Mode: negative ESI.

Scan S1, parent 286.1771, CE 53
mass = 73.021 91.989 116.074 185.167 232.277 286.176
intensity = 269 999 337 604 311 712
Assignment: The ion is C13H24N3O4-. This scan alone may not settle the call. Eluted at 507 s.

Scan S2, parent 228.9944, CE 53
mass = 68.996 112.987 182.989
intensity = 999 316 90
label = [CF3-] - [C3HF6O2- loss of CH2O2]
Assignment: Ion formula probably C4H3F6O4-. Eluted at 510 s.

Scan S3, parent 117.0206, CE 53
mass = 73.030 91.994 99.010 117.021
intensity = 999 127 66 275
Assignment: Ion formula probably C5HN4-. Another ion of the same compound would help confirm this. Eluted at 510 s.

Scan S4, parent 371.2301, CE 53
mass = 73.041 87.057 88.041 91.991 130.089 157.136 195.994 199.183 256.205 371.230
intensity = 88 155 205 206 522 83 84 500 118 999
label = [C2H5N2O-] [C3H7N2O-] [C3H6NO2-] - - - - [C11H23N2O-] - [C17H31N4O5- (precursor)]
Assignment: C17H31N4O5-; most likely C17H32N4O5 as [M-H]-. No structure assigned. Class: Polypeptides. Eluted at 510 s.

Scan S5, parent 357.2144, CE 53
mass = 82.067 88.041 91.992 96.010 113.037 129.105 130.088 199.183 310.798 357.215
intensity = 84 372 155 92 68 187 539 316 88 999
label = [C5H8N-] [C3H6NO2-] - [C4H2NO2-] - - [C6H12NO2-] - - [C16H29N4O5- (precursor)]
Assignment: C16H29N4O5-; most likely C16H30N4O5 as [M-H]-. No structure assigned. Eluted at 513 s.
Candidates for C16H30N4O5 [M-H]-, with the chance of each: Asn-Ile-Ile, CCC(C)C(NC(=O)C(NC(=O)C(N)CC(N)=O)C(C)CC)C(=O)O (7%); Asn-Leu-Leu, CC(C)CC(NC(=O)C(CC(C)C)NC(=O)C(N)CC(N)=O)C(=O)O (4%); not listed (89%)

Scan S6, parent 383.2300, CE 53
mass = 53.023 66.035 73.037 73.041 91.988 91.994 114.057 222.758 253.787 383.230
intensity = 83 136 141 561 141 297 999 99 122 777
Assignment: Ion formula probably C18H31N4O5-. Another ion of the same compound would help confirm this. Eluted at 513 s.

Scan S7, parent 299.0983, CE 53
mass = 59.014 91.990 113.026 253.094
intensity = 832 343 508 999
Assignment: The ion is C10H19O10-. This scan alone may not settle the call. Eluted at 513 s.

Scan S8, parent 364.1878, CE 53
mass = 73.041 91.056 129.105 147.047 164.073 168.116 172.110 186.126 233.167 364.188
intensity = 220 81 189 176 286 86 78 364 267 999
label = [C2H5N2O-] [C7H7-] - - [C9H10NO2-] - - - [C14H21N2O-] [C18H26N3O5- (precursor)]
Assignment: C18H26N3O5-; most likely C18H27N3O5 as [M-H]-. No structure assigned. Class: Polypeptides. Eluted at 516 s.
Candidates for C18H27N3O5 [M-H]-, with the chance of each: Ser-Leu-Phe, CC(C)CC(NC(=O)C(N)CO)C(=O)NC(Cc1ccccc1)C(=O)O (17%); Ser-Ile-Phe, CCC(C)C(NC(=O)C(N)CO)C(=O)NC(Cc1ccccc1)C(=O)O (8%); not listed (75%)

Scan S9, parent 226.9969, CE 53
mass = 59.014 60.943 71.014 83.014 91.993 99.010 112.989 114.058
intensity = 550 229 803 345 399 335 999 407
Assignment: Likely magnesium adduct ion: MgC8H8O4Cl-. Eluted at 516 s.

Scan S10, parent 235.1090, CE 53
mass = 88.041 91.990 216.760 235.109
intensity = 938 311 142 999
label = [C3H6NO2-] - - [C12H15N2O3- (precursor)]
Assignment: Ion formula probably C12H15N2O3-. This scan alone may not settle the call. Eluted at 516 s.
Candidates for C12H16N2O3 [M-H]-, with the chance of each: 2-[(3,5-dimethylphenyl)carbamoylamino]propanoic acid, Cc1cc(C)cc(NC(=O)NC(C)C(=O)O)c1 (7%); 2-[(3,4-dimethylphenyl)carbamoylamino]propanoic acid, Cc1ccc(NC(=O)NC(C)C(=O)O)cc1C (4%); 2-[(2,4-dimethylphenyl)carbamoylamino]propanoic acid, Cc1ccc(NC(=O)NC(C)C(=O)O)c(C)c1 (4%); 2-[(2,6-dimethylphenyl)carbamoylamino]propanoic acid, Cc1cccc(C)c1NC(=O)NC(C)C(=O)O (4%); not listed (81%)

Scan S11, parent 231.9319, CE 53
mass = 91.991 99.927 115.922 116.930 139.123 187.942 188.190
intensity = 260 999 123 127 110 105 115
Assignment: Likely inorganic or metal-containing ion. Eluted at 516 s.

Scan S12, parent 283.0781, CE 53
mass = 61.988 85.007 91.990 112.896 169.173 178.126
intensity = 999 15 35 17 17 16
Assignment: Ion formula probably C8H15N2O9-. This scan alone may not settle the call. Eluted at 516 s.

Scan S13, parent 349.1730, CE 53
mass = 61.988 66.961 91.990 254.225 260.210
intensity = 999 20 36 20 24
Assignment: Candidate ion formulas, none certain: C13H25N4O7- (score 0.52, explains 73%). Eluted at 516 s.

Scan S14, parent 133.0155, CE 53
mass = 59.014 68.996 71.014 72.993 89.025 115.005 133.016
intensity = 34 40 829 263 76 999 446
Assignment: Ion formula probably C5HN4O-. This scan alone may not settle the call. Eluted at 519 s.

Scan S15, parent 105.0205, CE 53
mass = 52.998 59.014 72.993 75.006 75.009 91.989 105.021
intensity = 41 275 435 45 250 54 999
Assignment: Losses from the precursor: CH2O to 75.009, CH4O to 72.993. By mass alone: 75.009 C2H3O3-, 72.993 C2HO3-, 59.014 C2H3O2-. Eluted at 519 s.

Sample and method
Acquired on: Thermo Q Exactive Orbitrap
Run type: pooled QC
Sample metadata: treatment group: Quality Control; chromatography: HILIC; Merck SeQuant ZIC-HILIC (150 x 2.1 mm, 5 µm); sample source: Quality Control
Project: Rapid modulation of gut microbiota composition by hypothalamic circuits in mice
